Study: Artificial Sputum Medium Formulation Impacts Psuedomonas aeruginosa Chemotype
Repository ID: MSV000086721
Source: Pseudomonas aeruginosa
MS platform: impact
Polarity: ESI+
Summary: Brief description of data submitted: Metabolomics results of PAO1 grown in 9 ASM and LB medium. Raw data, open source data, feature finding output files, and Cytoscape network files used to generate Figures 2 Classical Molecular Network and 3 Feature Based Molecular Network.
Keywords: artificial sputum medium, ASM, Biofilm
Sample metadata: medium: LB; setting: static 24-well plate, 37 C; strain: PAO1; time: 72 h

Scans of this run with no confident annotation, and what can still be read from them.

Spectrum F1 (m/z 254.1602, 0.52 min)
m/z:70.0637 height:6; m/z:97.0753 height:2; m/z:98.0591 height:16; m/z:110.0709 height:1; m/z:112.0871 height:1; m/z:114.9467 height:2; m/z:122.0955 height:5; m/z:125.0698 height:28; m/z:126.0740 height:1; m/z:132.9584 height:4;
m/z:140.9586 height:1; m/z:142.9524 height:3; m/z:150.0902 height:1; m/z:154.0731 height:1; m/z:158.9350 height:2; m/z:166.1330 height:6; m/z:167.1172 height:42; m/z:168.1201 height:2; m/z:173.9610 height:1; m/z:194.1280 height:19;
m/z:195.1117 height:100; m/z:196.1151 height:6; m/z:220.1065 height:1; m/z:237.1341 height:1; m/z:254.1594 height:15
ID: Tentatively Verpacamide A, NC(N)=NCCCC1NC(=O)C2CCCN2C1=O or a related isomer (C11H19N5O2, [M+H]+). Likely class: Carboxylic acids and derivatives.
Fragment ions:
- 98.0591: C5H8NO+ (loss of C6H12N4O)
- 122.0955: C8H12N+ (loss of C3H8N4O2)
- 166.1330: C9H16N3+ (loss of C2H4N2O2)
- 167.1172: C9H15N2O+ (loss of C2H5N3O)
- 194.1280: C10H16N3O+ (loss of CH4N2O)
- 195.1117: C10H15N2O2+ (loss of CH5N3)
- 254.1594: precursor
Chance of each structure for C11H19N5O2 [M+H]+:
- Verpacamide A, NC(N)=NCCCC1NC(=O)C2CCCN2C1=O 0.58
- not listed 0.42

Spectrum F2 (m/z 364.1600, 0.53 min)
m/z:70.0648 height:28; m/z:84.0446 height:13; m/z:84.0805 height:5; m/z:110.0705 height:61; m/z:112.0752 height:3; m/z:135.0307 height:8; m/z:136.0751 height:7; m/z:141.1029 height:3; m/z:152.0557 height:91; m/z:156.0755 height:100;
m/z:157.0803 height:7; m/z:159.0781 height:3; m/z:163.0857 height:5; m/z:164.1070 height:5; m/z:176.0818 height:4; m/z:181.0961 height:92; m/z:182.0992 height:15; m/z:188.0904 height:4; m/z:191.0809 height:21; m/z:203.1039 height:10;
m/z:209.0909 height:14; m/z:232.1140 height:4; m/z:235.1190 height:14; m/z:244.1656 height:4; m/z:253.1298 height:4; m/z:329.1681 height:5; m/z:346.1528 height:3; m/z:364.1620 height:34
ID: Ion formula probably C16H22N5O5+.
Fragment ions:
- 70.0648: C4H8N+
- 84.0446: C4H6NO+
- 84.0805: C5H10N+
- 110.0705: C5H8N3+
- 135.0307: C5H3N4O+
- 136.0751: C8H10NO+
- 156.0755: C6H10N3O2+
- 163.0857: C9H11N2O+
- 164.1070: C10H14NO+
- 181.0961: C9H13N2O2+ (loss of C7H9N3O3)
- 191.0809: C10H11N2O2+ (loss of C6H11N3O3)
- 209.0909: C10H13N2O3+ (loss of C6H9N3O2)
- 235.1190: C11H15N4O2+ (loss of C5H7NO3)
- 253.1298: C11H17N4O3+ (loss of C5H5NO2)
- 364.1620: precursor
Chance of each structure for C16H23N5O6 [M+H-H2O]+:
- NC(CCC(=O)O)C(=O)N1CCCC1C(=O)NC(Cc1cnc[nH]1)C(=O)O 0.49
- not listed 0.51

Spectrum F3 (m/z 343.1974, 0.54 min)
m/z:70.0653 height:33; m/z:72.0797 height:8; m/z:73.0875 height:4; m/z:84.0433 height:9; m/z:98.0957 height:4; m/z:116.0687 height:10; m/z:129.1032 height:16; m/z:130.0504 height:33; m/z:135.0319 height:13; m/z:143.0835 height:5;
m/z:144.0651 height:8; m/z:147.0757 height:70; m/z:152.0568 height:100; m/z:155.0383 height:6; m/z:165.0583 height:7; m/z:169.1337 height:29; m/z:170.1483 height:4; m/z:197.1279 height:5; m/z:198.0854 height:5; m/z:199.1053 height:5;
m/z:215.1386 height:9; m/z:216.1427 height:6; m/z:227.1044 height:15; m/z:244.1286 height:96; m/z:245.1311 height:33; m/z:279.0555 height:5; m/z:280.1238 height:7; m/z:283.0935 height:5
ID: Ion formula probably C15H27N4O5+. This scan alone may not settle the call.
Fragment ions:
- 70.0653: C4H8N+
- 72.0797: C4H10N+
- 98.0957: C6H12N+
- 130.0504: C5H8NO3+
- 135.0319: C7H5NO2+•
- 144.0651: C6H10NO3+ (loss of C9H17N3O2)
- 147.0757: C5H11N2O3+ (loss of C10H16N2O2)
- 169.1337: C9H17N2O+ (loss of C6H10N2O4)
- 197.1279: C10H17N2O2+ (loss of C5H10N2O3)
- 215.1386: C10H19N2O3+ (loss of C5H8N2O2)
- 227.1044: C13H13N3O+•
- 244.1286: C10H18N3O4+ (loss of C5H9NO)
Chance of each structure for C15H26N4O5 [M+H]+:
- Val-Pro-Gln, CC(C)C(N)C(=O)N1CCCC1C(=O)NC(CCC(N)=O)C(=O)O 0.30
- not listed 0.70

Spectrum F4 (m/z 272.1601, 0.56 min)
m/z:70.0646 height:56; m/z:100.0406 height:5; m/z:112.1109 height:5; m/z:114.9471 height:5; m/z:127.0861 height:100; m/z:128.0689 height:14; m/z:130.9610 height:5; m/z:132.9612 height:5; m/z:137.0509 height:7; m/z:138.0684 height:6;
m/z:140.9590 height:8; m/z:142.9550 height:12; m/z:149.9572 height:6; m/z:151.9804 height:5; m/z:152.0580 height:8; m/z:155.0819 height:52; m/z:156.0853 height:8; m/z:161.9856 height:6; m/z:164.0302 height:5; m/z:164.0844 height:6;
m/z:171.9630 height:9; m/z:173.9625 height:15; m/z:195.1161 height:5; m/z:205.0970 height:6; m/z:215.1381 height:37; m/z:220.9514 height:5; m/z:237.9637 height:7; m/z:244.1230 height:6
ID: Likely formula C12H21N3O4 ([M+H]+, ion C12H22N3O4+).
Fragment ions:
- 70.0646: C4H8N+
- 127.0861: C6H11N2O+ (loss of C6H11NO3)
- 155.0819: C7H11N2O2+ (loss of C5H11NO2)
- 205.0970: C11H13N2O2+ (loss of CH9NO2)
- 215.1381: C10H19N2O3+ (loss of C2H3NO)
Chance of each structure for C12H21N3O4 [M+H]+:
- Gly-Pro-Val, CC(C)C(NC(=O)C1CCCN1C(=O)CN)C(=O)O 0.22
- CCOC(=O)C(C)NC(=O)C1CCCN1C(=O)CN (in silico) 0.03
- not listed 0.75

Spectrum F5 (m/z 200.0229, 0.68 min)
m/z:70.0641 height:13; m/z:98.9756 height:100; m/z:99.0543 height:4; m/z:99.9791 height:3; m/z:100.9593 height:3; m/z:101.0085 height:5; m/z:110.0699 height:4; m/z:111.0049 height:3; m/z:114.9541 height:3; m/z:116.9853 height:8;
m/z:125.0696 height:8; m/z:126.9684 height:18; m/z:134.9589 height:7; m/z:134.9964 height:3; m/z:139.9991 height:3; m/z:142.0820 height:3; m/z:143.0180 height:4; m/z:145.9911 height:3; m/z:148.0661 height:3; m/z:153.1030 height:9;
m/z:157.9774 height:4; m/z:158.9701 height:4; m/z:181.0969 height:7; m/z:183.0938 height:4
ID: Reads as inorganic or metal-containing ion.

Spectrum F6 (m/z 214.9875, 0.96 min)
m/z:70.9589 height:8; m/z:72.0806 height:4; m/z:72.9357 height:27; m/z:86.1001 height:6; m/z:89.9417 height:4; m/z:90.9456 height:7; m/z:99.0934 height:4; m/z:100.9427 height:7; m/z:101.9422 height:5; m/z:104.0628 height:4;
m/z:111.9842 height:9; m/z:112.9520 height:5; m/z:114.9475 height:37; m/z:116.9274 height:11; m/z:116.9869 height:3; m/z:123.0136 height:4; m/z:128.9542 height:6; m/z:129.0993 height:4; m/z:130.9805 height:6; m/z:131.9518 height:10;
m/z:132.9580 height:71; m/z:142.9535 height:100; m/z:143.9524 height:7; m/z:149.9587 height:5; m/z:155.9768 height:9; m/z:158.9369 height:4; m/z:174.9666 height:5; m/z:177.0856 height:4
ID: Reads as inorganic or metal-containing ion.

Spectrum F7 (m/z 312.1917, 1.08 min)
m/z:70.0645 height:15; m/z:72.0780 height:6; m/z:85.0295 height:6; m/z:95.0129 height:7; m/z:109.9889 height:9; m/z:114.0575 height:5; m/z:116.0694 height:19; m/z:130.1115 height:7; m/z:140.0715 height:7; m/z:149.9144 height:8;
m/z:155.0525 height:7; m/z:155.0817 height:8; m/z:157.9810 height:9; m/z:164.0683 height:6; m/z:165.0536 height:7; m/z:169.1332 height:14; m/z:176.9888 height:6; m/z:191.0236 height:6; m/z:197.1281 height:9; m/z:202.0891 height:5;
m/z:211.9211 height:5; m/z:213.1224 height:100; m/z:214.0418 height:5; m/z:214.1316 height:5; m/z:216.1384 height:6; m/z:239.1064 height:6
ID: Tentatively Val-pro-pro, CC(C)C(N)C(=O)N1CCCC1C(=O)N1CCCC1C(=O)O or a related isomer (C15H25N3O4, [M+H]+). This scan alone may not settle the call.
Fragment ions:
- 70.0645: C4H8N+
- 95.0129: C5H3O2+
- 155.0817: C7H11N2O2+ (loss of C8H15NO2)
- 165.0536: C9H9O3+ (loss of C6H17N3O)
- 169.1332: C9H17N2O+ (loss of C6H9NO3)
- 197.1281: C10H17N2O2+ (loss of C5H9NO2)
- 213.1224: C10H17N2O3+ (loss of C5H9NO)
- 216.1384: C14H18NO+ (loss of CH8N2O3)
Chance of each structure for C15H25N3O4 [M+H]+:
- Val-pro-pro, CC(C)C(N)C(=O)N1CCCC1C(=O)N1CCCC1C(=O)O 0.39
- Pro-Val-Pro, CC(C)C(NC(=O)C1CCCN1)C(=O)N1CCCC1C(=O)O 0.06
- CCCC(N)C(=O)N1CCCC1C(=O)N1CCCC1C(=O)O (in silico) 0.03
- not listed 0.52

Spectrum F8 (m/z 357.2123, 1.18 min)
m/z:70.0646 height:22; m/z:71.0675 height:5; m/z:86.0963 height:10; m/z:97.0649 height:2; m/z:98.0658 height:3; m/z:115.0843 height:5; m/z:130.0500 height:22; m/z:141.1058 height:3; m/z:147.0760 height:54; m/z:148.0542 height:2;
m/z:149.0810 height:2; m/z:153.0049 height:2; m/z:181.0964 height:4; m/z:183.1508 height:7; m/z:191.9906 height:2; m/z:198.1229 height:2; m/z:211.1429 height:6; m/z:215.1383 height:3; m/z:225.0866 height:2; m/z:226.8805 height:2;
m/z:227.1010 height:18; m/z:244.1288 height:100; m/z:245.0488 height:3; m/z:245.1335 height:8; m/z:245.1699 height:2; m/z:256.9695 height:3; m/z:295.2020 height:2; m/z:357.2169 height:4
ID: Tentatively Ile-Pro-Gln, CCC(C)C(N)C(=O)N1CCCC1C(=O)NC(CCC(N)=O)C(=O)O or a related isomer (C16H28N4O5, [M+H]+).
Fragment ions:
- 70.0646: C4H8N+
- 86.0963: C5H12N+
- 130.0500: C5H8NO3+
- 147.0760: C5H11N2O3+
- 211.1429: C11H19N2O2+ (loss of C5H10N2O3)
- 227.1010: C10H15N2O4+ (loss of C6H14N2O)
- 244.1288: C10H18N3O4+ (loss of C6H11NO)
- 357.2169: precursor
Chance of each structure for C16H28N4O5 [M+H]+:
- Ile-Pro-Gln, CCC(C)C(N)C(=O)N1CCCC1C(=O)NC(CCC(N)=O)C(=O)O 0.38
- Leu-Pro-Gln, CC(C)CC(N)C(=O)N1CCCC1C(=O)NC(CCC(N)=O)C(=O)O 0.20
- not listed 0.42

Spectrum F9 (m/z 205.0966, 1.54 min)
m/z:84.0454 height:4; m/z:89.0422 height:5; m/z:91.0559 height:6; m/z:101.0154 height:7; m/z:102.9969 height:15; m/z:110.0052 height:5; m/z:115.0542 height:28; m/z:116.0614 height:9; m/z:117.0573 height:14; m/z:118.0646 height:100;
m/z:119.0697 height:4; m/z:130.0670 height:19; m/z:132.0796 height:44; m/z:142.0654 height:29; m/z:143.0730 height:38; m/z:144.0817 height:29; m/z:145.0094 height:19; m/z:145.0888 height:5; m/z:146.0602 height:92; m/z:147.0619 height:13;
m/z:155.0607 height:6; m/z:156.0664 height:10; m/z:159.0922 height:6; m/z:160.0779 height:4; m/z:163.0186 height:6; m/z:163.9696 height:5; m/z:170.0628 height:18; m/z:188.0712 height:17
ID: Tentatively Tryptophan, NC(Cc1c[nH]c2ccccc12)C(=O)O (C11H12N2O2, [M+H]+). Likely class: Indoles and derivatives.
Fragment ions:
- 115.0542: C9H7+ (loss of C2H6N2O2)
- 117.0573: C8H7N+•
- 118.0646: C8H8N+ (loss of C3H5NO2)
- 132.0796: C9H10N+ (loss of C2H3NO2)
- 142.0654: C10H8N+ (loss of CH5NO2)
- 143.0730: C10H9N+•
- 146.0602: C9H8NO+ (loss of C2H5NO)
- 155.0607: C10H7N2+ (loss of CH6O2)
- 159.0922: C10H11N2+ (loss of CH2O2)
- 188.0712: C11H10NO2+ (loss of NH3)
Chance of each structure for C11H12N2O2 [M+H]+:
- Tryptophan, NC(Cc1c[nH]c2ccccc12)C(=O)O 0.70
- not listed 0.30

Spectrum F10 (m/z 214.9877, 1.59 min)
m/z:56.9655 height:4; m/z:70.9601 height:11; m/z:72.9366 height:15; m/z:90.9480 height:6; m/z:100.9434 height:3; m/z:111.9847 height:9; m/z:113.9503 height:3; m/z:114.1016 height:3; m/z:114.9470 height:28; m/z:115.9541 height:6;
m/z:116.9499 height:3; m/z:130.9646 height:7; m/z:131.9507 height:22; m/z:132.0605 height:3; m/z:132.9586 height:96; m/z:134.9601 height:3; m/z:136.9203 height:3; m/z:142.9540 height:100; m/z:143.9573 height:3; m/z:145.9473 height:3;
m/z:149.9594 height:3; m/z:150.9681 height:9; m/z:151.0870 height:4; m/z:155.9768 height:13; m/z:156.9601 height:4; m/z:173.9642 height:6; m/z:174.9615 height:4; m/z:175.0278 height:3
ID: Reads as inorganic or metal-containing ion.

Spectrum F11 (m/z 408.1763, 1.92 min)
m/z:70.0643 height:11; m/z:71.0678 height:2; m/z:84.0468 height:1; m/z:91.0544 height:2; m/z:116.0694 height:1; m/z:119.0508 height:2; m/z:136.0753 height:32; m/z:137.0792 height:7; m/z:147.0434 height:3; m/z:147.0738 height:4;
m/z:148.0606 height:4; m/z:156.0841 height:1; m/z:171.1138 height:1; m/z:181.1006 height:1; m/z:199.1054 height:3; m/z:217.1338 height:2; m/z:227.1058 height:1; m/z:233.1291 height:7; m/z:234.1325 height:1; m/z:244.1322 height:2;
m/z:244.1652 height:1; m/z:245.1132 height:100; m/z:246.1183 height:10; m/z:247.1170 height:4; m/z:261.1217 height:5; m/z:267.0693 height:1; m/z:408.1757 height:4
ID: Likely Tyr-Pro-Glu, NC(Cc1ccc(O)cc1)C(=O)N1CCCC1C(=O)NC(CCC(=O)O)C(=O)O or a close isomer (C19H25N3O7, [M+H]+). Likely class: Polypeptides.
Fragment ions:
- 70.0643: C4H8N+
- 136.0753: C8H10NO+
- 233.1291: C13H17N2O2+ (loss of C6H9NO5)
- 245.1132: C10H17N2O5+ (loss of C9H9NO2)
- 261.1217: C14H17N2O3+ (loss of C5H9NO4)
- 408.1757: precursor
Chance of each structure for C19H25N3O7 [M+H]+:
- Tyr-Pro-Glu, NC(Cc1ccc(O)cc1)C(=O)N1CCCC1C(=O)NC(CCC(=O)O)C(=O)O 0.75
- not listed 0.25

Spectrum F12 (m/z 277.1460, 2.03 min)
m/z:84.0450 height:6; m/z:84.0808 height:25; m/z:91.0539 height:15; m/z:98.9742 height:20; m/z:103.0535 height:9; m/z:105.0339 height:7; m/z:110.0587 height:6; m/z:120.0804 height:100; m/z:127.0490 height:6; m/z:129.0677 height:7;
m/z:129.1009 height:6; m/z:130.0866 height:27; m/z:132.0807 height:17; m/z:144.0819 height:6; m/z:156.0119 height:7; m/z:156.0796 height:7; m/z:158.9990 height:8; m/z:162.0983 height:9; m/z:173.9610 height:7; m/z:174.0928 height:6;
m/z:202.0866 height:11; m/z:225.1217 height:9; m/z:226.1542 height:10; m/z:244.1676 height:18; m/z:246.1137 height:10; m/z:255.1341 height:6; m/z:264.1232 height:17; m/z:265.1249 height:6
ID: Ion formula probably C16H22ClN2+.
Fragment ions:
- 84.0808: C5H10N+ (loss of C11H12ClN)
- 91.0539: C7H7+ (loss of C9H15ClN2)
- 98.9742: C3ClN2+ (loss of C13H22)
- 103.0535: C8H7+ (loss of C8H15ClN2)
- 120.0804: C8H10N+ (loss of C8H12ClN)
- 132.0807: C9H10N+ (loss of C7H12ClN)
- 156.0796: C11H10N+ (loss of C5H12ClN)
Chance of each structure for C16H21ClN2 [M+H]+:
- ClC=CCN1CC(C2CC2)NCC1c1ccccc1 0.32
- 1-(2-chloroprop-2-enyl)-5-cyclopropyl-2-phenylpiperazine, C=C(Cl)CN1CC(C2CC2)NCC1c1ccccc1 0.12
- not listed 0.56

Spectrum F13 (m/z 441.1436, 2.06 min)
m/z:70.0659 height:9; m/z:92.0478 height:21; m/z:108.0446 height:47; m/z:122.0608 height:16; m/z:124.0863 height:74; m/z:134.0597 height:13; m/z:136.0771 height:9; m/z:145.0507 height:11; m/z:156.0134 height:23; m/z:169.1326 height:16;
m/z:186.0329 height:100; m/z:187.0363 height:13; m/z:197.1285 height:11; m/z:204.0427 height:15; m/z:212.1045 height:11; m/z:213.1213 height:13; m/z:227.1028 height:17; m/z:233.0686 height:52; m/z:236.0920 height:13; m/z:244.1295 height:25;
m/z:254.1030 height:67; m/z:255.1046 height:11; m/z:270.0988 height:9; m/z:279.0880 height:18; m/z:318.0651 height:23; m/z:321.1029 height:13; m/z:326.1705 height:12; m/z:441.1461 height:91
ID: [M+H]+ of C18H24N4O7S, probably Cc1cc(C)nc(NS(=O)(=O)c2ccc(NC3OC(CO)C(O)C(O)C3O)cc2)n1. Likely class: Benzene and substituted derivatives.
Fragment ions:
- 70.0659: C4H8N+
- 108.0446: C6H6NO+
- 122.0608: C7H8NO+
- 124.0863: C6H10N3+
- 134.0597: C8H8NO+
- 145.0507: C7H5N4+
- 156.0134: C2H6NO7+
- 169.1326: C9H17N2O+
- 197.1285: C10H17N2O2+
- 227.1028: C10H15N2O4+
- 233.0686: C7H13N4O3S+
- 236.0920: C12H14NO4+
- 244.1295: C10H18N3O4+ (loss of C8H7NO3S)
- 254.1030: C12H16NO5+ (loss of C6H9N3O2S)
- 318.0651: C12H16NO7S+ (loss of C6H9N3)
- 326.1705: C15H24N3O5+ (loss of C3HNO2S)
- 441.1461: precursor
Chance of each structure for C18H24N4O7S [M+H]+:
- Cc1cc(C)nc(NS(=O)(=O)c2ccc(NC3OC(CO)C(O)C(O)C3O)cc2)n1 0.74
- not listed 0.26

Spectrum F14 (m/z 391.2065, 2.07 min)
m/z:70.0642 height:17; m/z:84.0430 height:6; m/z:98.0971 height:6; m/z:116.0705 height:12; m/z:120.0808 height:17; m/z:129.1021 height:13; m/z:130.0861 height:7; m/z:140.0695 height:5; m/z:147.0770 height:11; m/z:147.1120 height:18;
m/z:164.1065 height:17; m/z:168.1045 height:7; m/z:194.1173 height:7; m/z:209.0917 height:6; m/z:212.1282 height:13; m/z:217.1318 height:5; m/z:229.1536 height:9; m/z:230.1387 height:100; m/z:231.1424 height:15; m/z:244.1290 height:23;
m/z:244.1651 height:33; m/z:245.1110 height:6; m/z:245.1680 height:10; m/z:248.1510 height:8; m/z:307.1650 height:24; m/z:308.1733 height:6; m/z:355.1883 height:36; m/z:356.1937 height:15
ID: Likely formula C17H30N2O8 ([M+H]+, ion C17H31N2O8+). Likely class: Carboxylic acids and derivatives. This scan alone may not settle the call.
Fragment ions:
- 70.0642: C4H8N+
- 98.0971: C6H12N+
- 116.0705: C5H10NO2+
- 120.0808: C8H10N+
- 129.1021: C6H13N2O+
- 130.0861: C6H12NO2+
- 140.0695: C7H10NO2+
- 147.0770: C5H11N2O3+
- 147.1120: C6H15N2O2+
- 164.1065: C10H14NO+
- 194.1173: C11H16NO2+ (loss of C6H15NO6)
- 209.0917: C10H13N2O3+ (loss of C7H18O5)
- 212.1282: C11H18NO3+ (loss of C6H13NO5)
- 229.1536: C11H21N2O3+ (loss of C6H10O5)
- 230.1387: C11H20NO4+ (loss of C6H11NO4)
- 307.1650: C16H23N2O4+ (loss of CH8O4)

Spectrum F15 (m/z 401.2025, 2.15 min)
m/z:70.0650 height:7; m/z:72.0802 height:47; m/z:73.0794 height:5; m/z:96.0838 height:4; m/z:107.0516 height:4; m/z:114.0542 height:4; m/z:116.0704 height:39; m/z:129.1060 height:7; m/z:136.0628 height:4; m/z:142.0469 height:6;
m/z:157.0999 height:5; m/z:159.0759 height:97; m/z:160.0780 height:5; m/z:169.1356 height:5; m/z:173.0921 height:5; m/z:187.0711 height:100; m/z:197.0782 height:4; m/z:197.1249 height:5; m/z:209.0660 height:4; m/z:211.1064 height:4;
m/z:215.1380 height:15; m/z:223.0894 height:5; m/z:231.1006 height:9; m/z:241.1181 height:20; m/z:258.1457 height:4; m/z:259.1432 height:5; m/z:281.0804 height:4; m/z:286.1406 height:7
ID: Likely formula C17H28N4O7 ([M+H]+, ion C17H29N4O7+).
Fragment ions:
- 70.0650: C4H8N+
- 72.0802: C4H10N+
- 114.0542: C5H8NO2+
- 116.0704: C5H10NO2+
- 159.0759: C6H11N2O3+
- 173.0921: C7H13N2O3+
- 187.0711: C7H11N2O4+
- 197.1249: C5H17N4O4+
- 215.1380: C10H19N2O3+ (loss of C7H10N2O4)
- 231.1006: C14H15O3+ (loss of C3H14N4O4)
- 241.1181: C11H17N2O4+ (loss of C6H12N2O3)
- 259.1432: C15H19N2O2+ (loss of C2H10N2O5)

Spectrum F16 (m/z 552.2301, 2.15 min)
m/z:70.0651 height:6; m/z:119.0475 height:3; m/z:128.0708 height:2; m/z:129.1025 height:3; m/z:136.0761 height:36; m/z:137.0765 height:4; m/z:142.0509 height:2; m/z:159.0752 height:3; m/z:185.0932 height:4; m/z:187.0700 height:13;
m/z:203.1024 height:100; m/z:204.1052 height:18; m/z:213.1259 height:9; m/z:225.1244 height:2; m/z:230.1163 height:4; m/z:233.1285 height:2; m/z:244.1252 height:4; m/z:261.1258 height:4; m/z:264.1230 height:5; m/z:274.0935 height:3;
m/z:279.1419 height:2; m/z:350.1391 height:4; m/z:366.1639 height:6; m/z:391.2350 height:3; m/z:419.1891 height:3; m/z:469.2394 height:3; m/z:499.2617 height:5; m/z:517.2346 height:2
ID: Tentatively CC(NC(=O)C(N)CC(=O)O)C(=O)NC(Cc1ccc(O)cc1)C(=O)N1CCCC1C(=O)NC(CO)C(=O)O or a related isomer (C24H33N5O10, [M+H]+). Likely class: Polypeptides.
Fragment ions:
- 70.0651: C4H8N+
- 136.0761: C8H10NO+
- 203.1024: C8H15N2O4+
- 244.1252: C5H18N5O6+
- 366.1639: C17H24N3O6+ (loss of C7H10N2O4)
Chance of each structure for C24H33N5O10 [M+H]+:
- CC(NC(=O)C(N)CC(=O)O)C(=O)NC(Cc1ccc(O)cc1)C(=O)N1CCCC1C(=O)NC(CO)C(=O)O 0.52
- not listed 0.48

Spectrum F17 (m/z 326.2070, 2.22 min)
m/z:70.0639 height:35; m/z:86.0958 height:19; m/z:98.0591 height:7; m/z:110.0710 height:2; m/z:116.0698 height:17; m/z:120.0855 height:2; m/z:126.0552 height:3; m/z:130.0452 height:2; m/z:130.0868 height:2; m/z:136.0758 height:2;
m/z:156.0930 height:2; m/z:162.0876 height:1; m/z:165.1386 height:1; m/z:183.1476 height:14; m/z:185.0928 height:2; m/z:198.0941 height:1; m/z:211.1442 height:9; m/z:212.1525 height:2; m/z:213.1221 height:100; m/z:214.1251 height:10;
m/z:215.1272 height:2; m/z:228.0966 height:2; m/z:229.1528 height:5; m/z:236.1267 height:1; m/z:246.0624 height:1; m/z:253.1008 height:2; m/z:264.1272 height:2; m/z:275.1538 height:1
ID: Tentatively Ile-Pro-Pro, CCC(C)C(N)C(=O)N1CCCC1C(=O)N1CCCC1C(=O)O or a related isomer (C16H27N3O4, [M+H]+). Likely class: Polypeptides.
Fragment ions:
- 86.0958: C5H12N+
- 98.0591: C5H8NO+
- 116.0698: C5H10NO2+
- 211.1442: C11H19N2O2+ (loss of C5H9NO2)
- 213.1221: C10H17N2O3+ (loss of C6H11NO)
Chance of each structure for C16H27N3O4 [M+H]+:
- Ile-Pro-Pro, CCC(C)C(N)C(=O)N1CCCC1C(=O)N1CCCC1C(=O)O 0.54
- Leu-Pro-Pro, CC(C)CC(N)C(=O)N1CCCC1C(=O)N1CCCC1C(=O)O 0.13
- not listed 0.33

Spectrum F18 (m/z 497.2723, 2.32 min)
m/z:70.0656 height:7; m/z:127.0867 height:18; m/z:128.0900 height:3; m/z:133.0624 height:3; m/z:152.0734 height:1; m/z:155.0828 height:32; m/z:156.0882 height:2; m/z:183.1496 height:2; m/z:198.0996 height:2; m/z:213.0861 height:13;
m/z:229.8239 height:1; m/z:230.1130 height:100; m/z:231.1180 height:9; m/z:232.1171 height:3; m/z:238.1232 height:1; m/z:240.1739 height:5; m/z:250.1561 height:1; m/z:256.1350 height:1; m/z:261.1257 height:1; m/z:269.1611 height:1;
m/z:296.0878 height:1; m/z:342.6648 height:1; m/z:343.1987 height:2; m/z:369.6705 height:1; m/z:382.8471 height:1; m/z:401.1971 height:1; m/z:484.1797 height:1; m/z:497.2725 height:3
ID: Tentatively CCC(C)C(NC(=O)C1CCCN1C(=O)CN)C(=O)N1CCCC1C(=O)NC(CC(N)=O)C(=O)O or a related isomer (C22H36N6O7, [M+H]+). Likely class: Polypeptides.
Fragment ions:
- 70.0656: C4H8N+
- 127.0867: C6H11N2O+
- 213.0861: C9H13N2O4+
- 230.1130: C9H16N3O4+
- 240.1739: C17H22N+
- 497.2725: precursor
Chance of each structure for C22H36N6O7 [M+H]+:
- CCC(C)C(NC(=O)C1CCCN1C(=O)CN)C(=O)N1CCCC1C(=O)NC(CC(N)=O)C(=O)O 0.30
- CC(C)CC(NC(=O)C1CCCN1C(=O)CN)C(=O)N1CCCC1C(=O)NC(CC(N)=O)C(=O)O (in silico) 0.10
- not listed 0.60

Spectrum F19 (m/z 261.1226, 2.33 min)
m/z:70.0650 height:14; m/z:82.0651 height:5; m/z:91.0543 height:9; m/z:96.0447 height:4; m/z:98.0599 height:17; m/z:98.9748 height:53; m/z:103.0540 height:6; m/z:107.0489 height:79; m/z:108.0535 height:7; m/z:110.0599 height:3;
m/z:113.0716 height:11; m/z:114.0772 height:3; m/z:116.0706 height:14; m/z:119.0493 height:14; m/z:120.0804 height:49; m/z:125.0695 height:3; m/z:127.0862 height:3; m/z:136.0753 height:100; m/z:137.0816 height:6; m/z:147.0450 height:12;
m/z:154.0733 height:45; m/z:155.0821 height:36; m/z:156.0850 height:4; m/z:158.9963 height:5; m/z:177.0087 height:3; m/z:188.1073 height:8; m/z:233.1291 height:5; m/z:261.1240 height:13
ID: Likely cyclo(tyrosyl-prolyl), O=C1NC(Cc2ccc(O)cc2)C(=O)N2CCCC12 or a close isomer (C14H16N2O3, [M+H]+). Likely class: Carboxylic acids and derivatives.
Fragment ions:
- 70.0650: C4H8N+ (loss of C10H9NO3)
- 82.0651: C5H8N+ (loss of C9H9NO3)
- 91.0543: C7H7+ (loss of C7H10N2O3)
- 98.0599: C5H8NO+ (loss of C9H9NO2)
- 103.0540: C8H7+ (loss of C6H10N2O3)
- 107.0489: C7H7O+ (loss of C7H10N2O2)
- 113.0716: C5H9N2O+ (loss of C9H8O2)
- 116.0706: C5H10NO2+ (loss of C9H7NO)
- 119.0493: C8H7O+ (loss of C6H10N2O2)
- 120.0804: C8H10N+ (loss of C6H7NO3)
- 136.0753: C8H10NO+ (loss of C6H7NO2)
- 154.0733: C7H10N2O2+•
- 155.0821: C7H11N2O2+ (loss of C7H6O)
- 188.1073: C12H14NO+ (loss of C2H3NO2)
- 233.1291: C13H17N2O2+ (loss of CO)
- 261.1240: precursor
Chance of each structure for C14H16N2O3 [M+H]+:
- cyclo(tyrosyl-prolyl), O=C1NC(Cc2ccc(O)cc2)C(=O)N2CCCC12 0.87
- O=C1NC2CCCN(C2=O)C1Cc1ccc(O)cc1 0.05
- not listed 0.08
